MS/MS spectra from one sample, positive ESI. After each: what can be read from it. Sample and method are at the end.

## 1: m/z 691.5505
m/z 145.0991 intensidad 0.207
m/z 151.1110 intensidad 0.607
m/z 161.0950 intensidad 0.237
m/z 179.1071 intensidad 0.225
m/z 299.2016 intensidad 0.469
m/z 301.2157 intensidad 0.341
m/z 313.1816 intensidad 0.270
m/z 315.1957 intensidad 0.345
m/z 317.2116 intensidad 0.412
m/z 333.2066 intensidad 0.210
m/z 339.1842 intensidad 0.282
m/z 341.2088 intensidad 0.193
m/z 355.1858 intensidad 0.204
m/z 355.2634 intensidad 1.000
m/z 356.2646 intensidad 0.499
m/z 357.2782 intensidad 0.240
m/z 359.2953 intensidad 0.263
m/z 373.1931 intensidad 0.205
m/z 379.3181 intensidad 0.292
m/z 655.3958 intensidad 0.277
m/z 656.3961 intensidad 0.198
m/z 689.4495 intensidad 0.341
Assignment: Ion formula probably C42H75O7+. A better scan would help confirm this. RT = 5.3 min

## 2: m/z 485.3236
m/z 147.1185 intensidad 0.209
m/z 149.1321 intensidad 0.775
m/z 150.1336 intensidad 0.102
m/z 161.0945 intensidad 0.087
m/z 161.1327 intensidad 0.189
m/z 163.1468 intensidad 0.144 C12H19+
m/z 165.1647 intensidad 0.100
m/z 167.1433 intensidad 0.315 C11H19O+
m/z 175.1457 intensidad 0.181
m/z 183.1142 intensidad 0.096
m/z 185.1501 intensidad 0.127
m/z 219.0983 intensidad 0.362 C11H16NaO3+
m/z 245.2262 intensidad 0.403 C18H29+
m/z 246.2318 intensidad 0.127
m/z 259.1299 intensidad 0.278 C14H20NaO3+
m/z 263.2367 intensidad 0.374 C18H31O+
m/z 289.1423 intensidad 0.151 C17H21O4+
m/z 297.1844 intensidad 0.102
m/z 303.2292 intensidad 0.090 C18H32NaO2+
m/z 315.1963 intensidad 0.095
m/z 483.3148 intensidad 0.111
m/z 485.3228 intensidad 1.000 precursor
Assignment: Ion formula probably C28H46NaO5+. RT = 5.3 min

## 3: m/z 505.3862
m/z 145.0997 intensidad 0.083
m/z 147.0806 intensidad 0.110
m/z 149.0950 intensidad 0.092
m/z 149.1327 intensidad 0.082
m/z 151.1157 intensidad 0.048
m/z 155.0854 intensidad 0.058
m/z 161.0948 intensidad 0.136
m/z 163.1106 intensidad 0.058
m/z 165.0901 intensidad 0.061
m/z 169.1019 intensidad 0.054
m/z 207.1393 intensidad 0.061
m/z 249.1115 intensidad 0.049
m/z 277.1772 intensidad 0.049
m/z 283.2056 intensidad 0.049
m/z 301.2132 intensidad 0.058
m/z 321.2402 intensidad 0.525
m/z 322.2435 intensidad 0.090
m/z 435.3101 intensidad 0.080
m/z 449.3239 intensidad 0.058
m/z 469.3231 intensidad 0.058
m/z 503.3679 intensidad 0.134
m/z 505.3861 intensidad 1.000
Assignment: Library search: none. No formula scored well. By mass alone: 155.0854 C12H11+. RT = 5.3 min

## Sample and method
Acquired on: maXis
This injection: run type: standard; material: synthetic acyl ester mixture with fatty acid C20:4; method: LC-MS/MS, maXis Q-ToF, positive mode
Study: Synthetic mixtures of acyl esters
Keywords: acyl esters, lipid
Accession: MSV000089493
